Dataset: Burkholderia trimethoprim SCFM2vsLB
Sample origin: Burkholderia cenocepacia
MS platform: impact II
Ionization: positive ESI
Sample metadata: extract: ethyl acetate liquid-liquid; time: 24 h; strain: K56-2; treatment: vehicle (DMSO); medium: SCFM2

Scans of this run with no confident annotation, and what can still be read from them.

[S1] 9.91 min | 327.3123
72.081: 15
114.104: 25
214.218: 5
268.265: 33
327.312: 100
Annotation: Likely formula C18H38N4O ([M+H]+, ion C18H39N4O+).
Annotated peaks: 327.312: C18H39N4O+ (precursor); 268.265: C17H34NO+ (loss of CH5N3); 214.218: C13H28NO+ (loss of C5H11N3); 114.104: C5H12N3+; 72.081: C4H10N+
Ranked candidates for C18H38N4O [M+H]+: N-[4-(diaminomethylideneamino)butyl]tridecanamide, CCCCCCCCCCCCC(=O)NCCCCNC(=N)N (in silico), p=0.19; not listed, p=0.81

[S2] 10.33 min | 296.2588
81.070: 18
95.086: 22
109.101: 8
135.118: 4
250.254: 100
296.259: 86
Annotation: Likely formula C18H33NO2 ([M+H]+, ion C18H34NO2+).
Annotated peaks: 296.259: C18H34NO2+ (precursor); 250.254: C17H32N+ (loss of CH2O2); 109.101: C8H13+ (loss of C10H21NO2); 95.086: C7H11+; 81.070: C6H9+
Ranked candidates for C18H33NO2 [M+H]+: 2-aminooctadeca-9,12-dienoic acid, CCCCCC=CCC=CCCCCCCC(N)C(=O)O, p=0.43; not listed, p=0.57

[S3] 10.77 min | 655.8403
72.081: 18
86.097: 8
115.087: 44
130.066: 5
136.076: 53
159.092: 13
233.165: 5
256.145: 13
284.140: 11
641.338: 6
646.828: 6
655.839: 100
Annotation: Fragments with one fitting formula: 115.087 C5H11N2O+, 86.097 C5H12N+, 72.081 C4H10N+.

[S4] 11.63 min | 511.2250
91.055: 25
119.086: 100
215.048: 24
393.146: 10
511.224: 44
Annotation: Fragments with one fitting formula: 119.086 C9H11+. Ranked ion formulas (unconfirmed): C29H36O6P+ (score 0.24, explains 100%).
